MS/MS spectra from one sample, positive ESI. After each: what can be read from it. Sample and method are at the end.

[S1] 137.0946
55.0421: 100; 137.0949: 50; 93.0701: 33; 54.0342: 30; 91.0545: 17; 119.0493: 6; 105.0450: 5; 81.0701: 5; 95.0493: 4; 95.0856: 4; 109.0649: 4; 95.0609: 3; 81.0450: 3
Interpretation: Fragments with one fitting formula: 93.0701 C7H9+, 91.0545 C7H7+. Commonly read as 91.0545 (benzyl or tropylium), though other structures fit. It comes off at 0.1 min.

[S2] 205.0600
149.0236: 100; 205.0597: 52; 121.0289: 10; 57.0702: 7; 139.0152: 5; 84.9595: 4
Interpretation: Composition C6H15NaO4P+; not identified further. Another ion of the same compound would help confirm this. Some main peaks are unassigned, so the spectrum may be mixed. It comes off at 15.3 min.

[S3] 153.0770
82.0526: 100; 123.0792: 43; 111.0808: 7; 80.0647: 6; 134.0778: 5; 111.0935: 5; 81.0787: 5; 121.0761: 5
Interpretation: Ion C6H9N4O+, likely [M+H]+ of C6H8N4O; structure open. Confidence 0.81. It comes off at 0.4 min.
Candidates for C6H8N4O [M+H]+, with the chance of each: 2-methyl-5-(nitrosomethyl)pyrimidin-4-amine, Cc1ncc(CN=O)c(N)n1, p=0.08; N-(2,6-dimethylpyrimidin-4-yl)nitrous amide, Cc1cc(NN=O)nc(C)n1, p=0.04; not listed, p=0.88

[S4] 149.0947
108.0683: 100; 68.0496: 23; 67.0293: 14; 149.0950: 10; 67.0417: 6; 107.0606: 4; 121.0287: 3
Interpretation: No annotation. It comes off at 0.1 min.

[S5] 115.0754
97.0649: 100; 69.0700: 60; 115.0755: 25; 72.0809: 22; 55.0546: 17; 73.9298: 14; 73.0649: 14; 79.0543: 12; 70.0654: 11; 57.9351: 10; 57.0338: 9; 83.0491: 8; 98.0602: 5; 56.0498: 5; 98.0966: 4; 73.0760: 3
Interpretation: Neutral losses: H2O to 97.0649, C2H2O to 73.0649, CH2O2 to 69.0700, C2H4O2 to 55.0546. Fragments with one fitting formula: 97.0649 C6H9O+, 83.0491 C5H7O+, 73.0649 C4H9O+, 70.0654 C4H8N+, 69.0700 C5H9+, 57.0338 C3H5O+, 55.0546 C4H7+. It comes off at 0.1 min.

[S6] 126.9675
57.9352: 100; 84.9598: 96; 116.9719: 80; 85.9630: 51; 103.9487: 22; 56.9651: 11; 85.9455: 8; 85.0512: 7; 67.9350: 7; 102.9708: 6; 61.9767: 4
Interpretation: Reads as inorganic or metal-containing ion. Confidence 0.80. It comes off at 23.2 min.

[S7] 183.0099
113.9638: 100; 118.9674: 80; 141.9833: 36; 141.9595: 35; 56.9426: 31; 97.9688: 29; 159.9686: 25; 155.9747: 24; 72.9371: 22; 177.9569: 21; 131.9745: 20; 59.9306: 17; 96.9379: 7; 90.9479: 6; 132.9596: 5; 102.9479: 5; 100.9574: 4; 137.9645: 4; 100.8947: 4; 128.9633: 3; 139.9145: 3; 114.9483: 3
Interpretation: Reads as inorganic or metal-containing ion. Confidence 0.80. It comes off at 23.3 min.

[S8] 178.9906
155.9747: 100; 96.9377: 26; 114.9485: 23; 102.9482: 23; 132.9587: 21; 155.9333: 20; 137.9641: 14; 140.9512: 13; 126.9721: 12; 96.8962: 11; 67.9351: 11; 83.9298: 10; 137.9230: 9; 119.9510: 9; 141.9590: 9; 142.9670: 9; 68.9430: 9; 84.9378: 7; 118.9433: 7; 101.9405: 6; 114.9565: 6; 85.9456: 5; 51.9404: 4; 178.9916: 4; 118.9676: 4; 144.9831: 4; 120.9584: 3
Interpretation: Reads as inorganic or metal-containing ion. Confidence 0.80. It comes off at 23.3 min.

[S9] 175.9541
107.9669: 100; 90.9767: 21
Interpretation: Likely salt cluster ion: CHNO5Na3+. Confidence 0.96. It comes off at 22.8 min.

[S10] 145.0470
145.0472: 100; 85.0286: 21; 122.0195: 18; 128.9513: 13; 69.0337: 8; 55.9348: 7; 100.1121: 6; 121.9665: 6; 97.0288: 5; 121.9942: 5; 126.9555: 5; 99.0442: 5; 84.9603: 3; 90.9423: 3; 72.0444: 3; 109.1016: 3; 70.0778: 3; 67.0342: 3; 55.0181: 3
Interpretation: Fragments with one fitting formula: 72.0444 C3H6NO+. It comes off at 1.8 min.

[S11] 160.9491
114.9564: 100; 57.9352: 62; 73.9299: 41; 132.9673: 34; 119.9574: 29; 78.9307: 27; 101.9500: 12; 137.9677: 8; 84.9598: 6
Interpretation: Reads as inorganic or metal-containing ion. Confidence 0.80. It comes off at 23.3 min.

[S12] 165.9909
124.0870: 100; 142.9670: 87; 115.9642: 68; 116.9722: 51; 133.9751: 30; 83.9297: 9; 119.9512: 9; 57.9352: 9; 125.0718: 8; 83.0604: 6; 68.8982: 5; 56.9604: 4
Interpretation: Reads as inorganic or metal-containing ion. A better scan would help confirm this. Confidence 0.78. It comes off at 18.0 min.

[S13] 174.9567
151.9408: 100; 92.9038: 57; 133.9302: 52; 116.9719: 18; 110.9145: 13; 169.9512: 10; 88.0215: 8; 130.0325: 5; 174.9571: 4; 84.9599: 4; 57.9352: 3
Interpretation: Reads as inorganic or metal-containing ion. Confidence 0.80. It comes off at 23.2 min.

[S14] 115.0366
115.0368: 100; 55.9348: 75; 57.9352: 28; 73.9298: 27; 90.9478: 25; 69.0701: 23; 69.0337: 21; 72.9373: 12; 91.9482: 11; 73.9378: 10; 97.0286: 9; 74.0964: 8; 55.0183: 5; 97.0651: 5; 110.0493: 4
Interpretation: No confident match or formula. It comes off at 1.8 min.

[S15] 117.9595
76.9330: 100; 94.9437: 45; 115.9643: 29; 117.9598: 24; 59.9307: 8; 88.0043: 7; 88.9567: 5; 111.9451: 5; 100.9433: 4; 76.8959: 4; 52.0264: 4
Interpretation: Reads as inorganic or metal-containing ion. Confidence 0.80. It comes off at 23.3 min.

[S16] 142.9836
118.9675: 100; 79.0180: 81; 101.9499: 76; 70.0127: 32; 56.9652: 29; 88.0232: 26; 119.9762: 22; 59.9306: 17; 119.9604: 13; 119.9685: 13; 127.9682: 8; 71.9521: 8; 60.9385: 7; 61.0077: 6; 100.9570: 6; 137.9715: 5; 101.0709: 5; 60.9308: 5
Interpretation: Reads as inorganic or metal-containing ion. Confidence 0.80. It comes off at 23.2 min.

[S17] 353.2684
353.2691: 100 precursor; 261.2214: 98 C18H29O+ loss of C3H8O3; 67.0545: 62 C5H7+; 81.0701: 53 C6H9+; 95.0857: 38 C7H11+; 79.0544: 32 C6H7+; 93.0702: 32 C7H9+; 243.2109: 31 C18H27+; 335.2579: 27 C21H35O3+ loss of H2O; 107.0857: 18 C8H11+; 109.1011: 15 C8H13+; 91.0542: 12 C7H7+; 131.0855: 12 C10H11+; 55.0546: 12 C4H7+; 121.1014: 11 C9H13+; 123.1169: 10 C9H15+; 105.0699: 10 C8H9+; 69.0699: 9 C5H9+; 173.1329: 9 C13H17+; 279.2326: 9 C18H31O2+ loss of C3H6O2; 149.1327: 9 C11H17+; 145.1009: 8 C11H13+; 135.1171: 7 C10H15+; 159.1167: 7 C12H15+; 187.1484: 4 C14H19+; 161.1326: 4 C12H17+; 163.1480: 4 C12H19+; 147.1174: 4
Interpretation: Tentatively the lipid MG 18:3 (C21H36O4, [M+H]+). Confidence 0.57. It comes off at 17.9 min.

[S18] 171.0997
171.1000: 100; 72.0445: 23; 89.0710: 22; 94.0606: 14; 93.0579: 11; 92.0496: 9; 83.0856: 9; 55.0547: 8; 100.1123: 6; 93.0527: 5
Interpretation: Neutral losses: C6H6 to 93.0527. Fragments with one fitting formula: 83.0856 C6H11+. It comes off at 18.2 min.

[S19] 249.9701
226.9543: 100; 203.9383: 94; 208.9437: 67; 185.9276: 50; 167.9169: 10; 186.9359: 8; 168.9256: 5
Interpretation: Reads as inorganic or metal-containing ion. Confidence 0.80. It comes off at 0.6 min.

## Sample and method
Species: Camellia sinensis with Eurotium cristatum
Time: day 5
Medium: 26% initial moisture
Setting: 30 C fermentation temperature
Data set: Chinese Hunan Fuzhuan brick tea project datasets
